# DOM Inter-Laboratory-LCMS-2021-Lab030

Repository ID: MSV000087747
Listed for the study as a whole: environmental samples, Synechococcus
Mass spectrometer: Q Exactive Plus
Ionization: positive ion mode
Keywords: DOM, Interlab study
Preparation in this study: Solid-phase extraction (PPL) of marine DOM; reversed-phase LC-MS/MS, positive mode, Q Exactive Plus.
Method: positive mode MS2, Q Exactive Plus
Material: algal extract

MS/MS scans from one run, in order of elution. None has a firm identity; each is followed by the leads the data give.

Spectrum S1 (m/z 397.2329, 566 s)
67.0539 = 0.22 = C5H7+
69.0696 = 0.19 = C5H9+
81.0694 = 0.33 = C6H9+
93.0692 = 0.28 = C7H9+
95.0851 = 0.39 = C7H11+
107.0850 = 0.28 = C8H11+
109.1005 = 0.32 = C8H13+
121.1004 = 0.28 = C9H13+
123.0797 = 0.20 = C8H11O+
123.1158 = 0.18 = C9H15+
125.0955 = 0.25 = C8H13O+
133.1002 = 0.25 = C10H13+
135.1157 = 0.20 = C10H15+
361.1956 = 1.00
-> C20H38KO5+; most likely C20H38O5 as [M+K]+. No structure assigned. This ion alone may not settle the call.

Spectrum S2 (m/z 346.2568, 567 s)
67.0539 = 0.02
71.0488 = 0.10 = C4H7O+
81.0695 = 0.03
83.0851 = 0.04
85.0643 = 0.05 = C5H9O+
95.0850 = 0.03
97.1007 = 0.08 = C7H13+
107.0849 = 0.14 = C8H11+
109.1006 = 0.04 = C8H13+
125.0954 = 0.30 = C8H13O+
143.1059 = 1.00 = C8H15O2+
173.1166 = 0.03
279.1940 = 0.03
328.2568 = 0.03
-> C18H36NO5+; most likely C18H32O5 as [M+NH4]+. No structure assigned.

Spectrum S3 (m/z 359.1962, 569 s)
67.0540 = 0.32 = C5H7+
81.0694 = 0.63 = C6H9+
85.0643 = 0.57 = C5H9O+
93.0693 = 0.39 = C7H9+
95.0850 = 0.30 = C7H11+
99.0798 = 0.33 = C6H11O+
107.0849 = 0.42 = C8H11+
119.0849 = 0.31 = C9H11+
121.1004 = 0.38 = C9H13+
131.0849 = 0.36 = C10H11+
145.1004 = 0.29 = C11H13+
147.1160 = 0.36 = C11H15+
273.1833 = 0.70 = C18H25O2+ (loss of C2H7KO)
291.1940 = 1.00 = C18H27O3+ (loss of C2H5K)
-> Tentative composition C20H32KO3+.
